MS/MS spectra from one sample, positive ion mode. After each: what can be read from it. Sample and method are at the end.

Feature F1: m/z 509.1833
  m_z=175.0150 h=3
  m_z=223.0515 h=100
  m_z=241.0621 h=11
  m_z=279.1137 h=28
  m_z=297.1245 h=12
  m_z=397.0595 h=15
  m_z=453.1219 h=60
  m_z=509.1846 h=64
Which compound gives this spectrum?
Reads as metal adduct ion. Estimated probability 0.66. RT 732 s.

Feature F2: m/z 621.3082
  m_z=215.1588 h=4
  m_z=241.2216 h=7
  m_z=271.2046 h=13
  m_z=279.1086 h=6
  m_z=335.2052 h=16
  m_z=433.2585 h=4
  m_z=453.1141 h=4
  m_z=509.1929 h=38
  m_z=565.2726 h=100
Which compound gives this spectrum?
Composition C33H51O7P2+; not identified further. A better scan would help confirm this. Much of the strong signal is not assigned to this ion. RT 736 s.

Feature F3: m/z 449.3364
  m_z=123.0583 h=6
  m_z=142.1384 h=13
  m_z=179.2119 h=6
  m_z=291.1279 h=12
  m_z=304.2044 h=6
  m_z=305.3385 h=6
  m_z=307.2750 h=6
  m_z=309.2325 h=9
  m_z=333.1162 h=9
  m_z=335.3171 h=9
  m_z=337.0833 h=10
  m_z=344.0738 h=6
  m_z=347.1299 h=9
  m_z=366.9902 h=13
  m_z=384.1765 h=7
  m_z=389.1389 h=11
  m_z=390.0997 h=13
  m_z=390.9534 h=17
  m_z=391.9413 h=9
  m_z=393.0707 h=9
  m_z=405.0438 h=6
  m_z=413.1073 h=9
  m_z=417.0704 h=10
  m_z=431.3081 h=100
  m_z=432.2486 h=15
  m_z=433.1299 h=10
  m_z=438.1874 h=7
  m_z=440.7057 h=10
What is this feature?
Best ion formula, uncertain: C26H45N2O4+. A better scan would help confirm this. Much of the strong signal is not assigned to this ion. RT 740 s.

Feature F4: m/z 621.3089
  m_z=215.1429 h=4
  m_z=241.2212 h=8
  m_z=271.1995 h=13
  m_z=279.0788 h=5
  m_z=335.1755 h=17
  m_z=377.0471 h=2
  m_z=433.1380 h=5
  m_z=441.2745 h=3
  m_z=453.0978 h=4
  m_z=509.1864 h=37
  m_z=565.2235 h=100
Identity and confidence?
Composition C33H51O7P2+; not identified further. A better scan would help confirm this. Much of the strong signal is not assigned to this ion. RT 747 s.

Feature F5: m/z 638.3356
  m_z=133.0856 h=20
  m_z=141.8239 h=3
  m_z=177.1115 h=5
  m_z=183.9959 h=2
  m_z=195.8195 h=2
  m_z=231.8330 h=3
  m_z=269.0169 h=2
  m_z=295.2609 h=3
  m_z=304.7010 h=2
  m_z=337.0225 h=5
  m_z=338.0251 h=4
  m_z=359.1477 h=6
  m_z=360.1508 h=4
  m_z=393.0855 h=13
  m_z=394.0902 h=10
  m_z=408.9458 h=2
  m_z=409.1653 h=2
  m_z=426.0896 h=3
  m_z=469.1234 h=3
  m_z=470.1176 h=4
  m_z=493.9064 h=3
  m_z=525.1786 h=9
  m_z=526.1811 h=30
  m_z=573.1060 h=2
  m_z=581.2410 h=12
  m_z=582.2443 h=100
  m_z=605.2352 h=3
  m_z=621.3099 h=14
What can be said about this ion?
Best ion formula, uncertain: C33H54NO7P2+. Another ion of the same compound would help confirm this. Much of the strong signal is not assigned to this ion. RT 747 s.

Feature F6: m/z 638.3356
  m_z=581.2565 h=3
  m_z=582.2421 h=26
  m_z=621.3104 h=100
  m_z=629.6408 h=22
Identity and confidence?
Best ion formula, uncertain: C33H54NO7P2+. Another ion of the same compound would help confirm this. Estimated probability 0.82. RT 748 s.
Peaks: 621.3104 = C33H51O7P2+ (loss of NH3)

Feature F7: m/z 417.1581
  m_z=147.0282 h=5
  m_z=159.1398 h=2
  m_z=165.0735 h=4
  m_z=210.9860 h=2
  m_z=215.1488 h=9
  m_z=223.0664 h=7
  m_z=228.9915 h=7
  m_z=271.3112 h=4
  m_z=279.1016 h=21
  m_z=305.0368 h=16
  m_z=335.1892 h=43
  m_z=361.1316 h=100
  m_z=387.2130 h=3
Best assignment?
Tentatively CC(C)(C)c1ccc(OP2OCC3(COP(O)OC3)CO2)c(C(C)(C)C)c1 (C19H30O6P2, [M+H]+). A better scan would help confirm this. Estimated probability 0.53. RT 753 s.
Ranked candidates for C19H30O6P2 [M+H]+: CC(C)(C)c1ccc(OP2OCC3(COP(O)OC3)CO2)c(C(C)(C)C)c1 (0.53); something else (0.47)
Peaks: 361.1316 = C16H27O5P2+ (loss of C3H4O); 279.1016 = C18H15O3+

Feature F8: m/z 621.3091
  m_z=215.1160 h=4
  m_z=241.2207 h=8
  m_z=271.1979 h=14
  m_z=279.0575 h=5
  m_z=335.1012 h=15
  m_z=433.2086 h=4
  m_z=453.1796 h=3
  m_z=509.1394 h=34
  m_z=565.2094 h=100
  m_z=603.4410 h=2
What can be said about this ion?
Composition C33H51O7P2+; not identified further. A better scan would help confirm this. Much of the strong signal is not assigned to this ion. RT 760 s.

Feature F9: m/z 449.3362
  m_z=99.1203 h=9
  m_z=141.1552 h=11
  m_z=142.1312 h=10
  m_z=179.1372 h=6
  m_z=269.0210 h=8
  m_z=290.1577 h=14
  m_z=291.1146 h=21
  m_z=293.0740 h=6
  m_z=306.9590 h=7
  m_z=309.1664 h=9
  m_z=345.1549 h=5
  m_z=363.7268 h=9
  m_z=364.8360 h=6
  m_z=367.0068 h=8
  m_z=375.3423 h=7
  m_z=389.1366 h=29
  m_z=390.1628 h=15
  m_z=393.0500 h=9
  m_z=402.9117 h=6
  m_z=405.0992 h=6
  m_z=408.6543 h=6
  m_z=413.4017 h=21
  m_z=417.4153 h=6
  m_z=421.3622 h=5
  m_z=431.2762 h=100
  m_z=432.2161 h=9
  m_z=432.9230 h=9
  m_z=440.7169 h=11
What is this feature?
Best ion formula, uncertain: C26H45N2O4+. A better scan would help confirm this. Much of the strong signal is not assigned to this ion. RT 764 s.

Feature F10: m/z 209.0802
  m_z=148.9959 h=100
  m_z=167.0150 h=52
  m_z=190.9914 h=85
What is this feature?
Composition C11H13O4+; not identified further. A better scan would help confirm this. Much of the strong signal is not assigned to this ion. RT 766 s.

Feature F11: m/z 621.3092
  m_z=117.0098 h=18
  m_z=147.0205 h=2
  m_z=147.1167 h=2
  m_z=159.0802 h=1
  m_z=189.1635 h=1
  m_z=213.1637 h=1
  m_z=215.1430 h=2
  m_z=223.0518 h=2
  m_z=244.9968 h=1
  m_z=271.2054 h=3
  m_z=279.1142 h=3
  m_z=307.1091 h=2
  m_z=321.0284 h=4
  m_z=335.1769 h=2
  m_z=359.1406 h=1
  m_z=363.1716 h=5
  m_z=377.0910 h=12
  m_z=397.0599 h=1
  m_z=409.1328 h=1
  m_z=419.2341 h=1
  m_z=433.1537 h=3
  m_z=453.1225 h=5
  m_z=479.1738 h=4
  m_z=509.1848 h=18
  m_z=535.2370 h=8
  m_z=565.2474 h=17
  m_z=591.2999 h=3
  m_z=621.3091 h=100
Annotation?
Likely formula C33H50O7P2 ([M+H]+, ion C33H51O7P2+). A better scan would help confirm this. Estimated probability 0.85. RT 769 s.
Ranked candidates for C33H50O7P2 [M+H]+: CC(C)(C)c1ccc(OP2OCC3(CO2)COP(=O)(Oc2ccc(C(C)(C)C)cc2C(C)(C)C)OC3)c(C(C)(C)C)c1 (0.29); CC(C)(C)c1ccc(OP2(=O)OCC3(CO2)COP(=O)(c2ccc(C(C)(C)C)cc2C(C)(C)C)OC3)c(C(C)(C)C)c1 (in silico) (0.03); something else (0.68)
Peaks: 621.3091 = C33H51O7P2+ (precursor); 591.2999 = C32H49O6P2+ (loss of CH2O); 565.2474 = C29H43O7P2+ (loss of C4H8); 535.2370 = C28H41O6P2+ (loss of C5H10O); 509.1848 = C25H35O7P2+; 479.1738 = C24H33O6P2+; 453.1225 = C21H27O7P2+; 433.1537 = C19H31O7P2+; 397.0599 = C17H19O7P2+; 377.0910 = C15H23O7P2+; 363.1716 = C20H28O4P+; 359.1406 = C20H24O4P+; 335.1769 = C19H28O3P+; 321.0284 = C11H15O7P2+; 307.1091 = C16H20O4P+; 279.1142 = C15H20O3P+; 271.2054 = C19H27O+; 244.9968 = C5H11O7P2+; 223.0518 = C11H12O3P+; 215.1430 = C15H19O+; 147.1167 = C11H15+; 147.0205 = C5H8O3P+

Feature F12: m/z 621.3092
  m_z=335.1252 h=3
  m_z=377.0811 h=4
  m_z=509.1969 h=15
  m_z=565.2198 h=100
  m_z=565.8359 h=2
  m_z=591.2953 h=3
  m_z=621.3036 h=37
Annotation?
Composition C33H51O7P2+; not identified further. A better scan would help confirm this. Much of the strong signal is not assigned to this ion. RT 770 s.

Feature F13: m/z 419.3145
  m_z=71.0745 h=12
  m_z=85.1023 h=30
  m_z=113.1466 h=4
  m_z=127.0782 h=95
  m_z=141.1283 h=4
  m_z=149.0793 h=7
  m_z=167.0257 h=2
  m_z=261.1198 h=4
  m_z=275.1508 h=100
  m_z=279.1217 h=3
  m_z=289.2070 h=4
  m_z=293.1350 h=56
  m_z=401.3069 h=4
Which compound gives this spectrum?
Best ion formula, uncertain: C26H43O4+. A better scan would help confirm this. Much of the strong signal is not assigned to this ion. RT 776 s.

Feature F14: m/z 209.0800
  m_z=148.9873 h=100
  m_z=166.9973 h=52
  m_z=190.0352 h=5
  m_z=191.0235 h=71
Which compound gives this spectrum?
Best ion formula, uncertain: C11H13O4+. A better scan would help confirm this. Much of the strong signal is not assigned to this ion. RT 778 s.

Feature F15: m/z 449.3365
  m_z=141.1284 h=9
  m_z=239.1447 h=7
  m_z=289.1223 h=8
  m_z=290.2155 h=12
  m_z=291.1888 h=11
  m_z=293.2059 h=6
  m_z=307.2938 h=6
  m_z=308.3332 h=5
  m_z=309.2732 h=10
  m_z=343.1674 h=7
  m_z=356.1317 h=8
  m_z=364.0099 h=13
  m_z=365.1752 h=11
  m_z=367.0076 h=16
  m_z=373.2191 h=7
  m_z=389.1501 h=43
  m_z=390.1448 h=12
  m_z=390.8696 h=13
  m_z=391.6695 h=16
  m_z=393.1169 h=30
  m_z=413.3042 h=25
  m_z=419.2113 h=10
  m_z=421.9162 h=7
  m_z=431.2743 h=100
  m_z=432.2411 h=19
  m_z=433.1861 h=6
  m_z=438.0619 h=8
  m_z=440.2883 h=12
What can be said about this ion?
Best ion formula, uncertain: C26H45N2O4+. A better scan would help confirm this. Much of the strong signal is not assigned to this ion. RT 779 s.

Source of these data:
Source: Homo sapiens
MS platform: LTQ Velos ETD
Clinical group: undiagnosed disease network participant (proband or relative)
Method: LC-MS/MS lipidomics, positive mode
Material: blood plasma
Study: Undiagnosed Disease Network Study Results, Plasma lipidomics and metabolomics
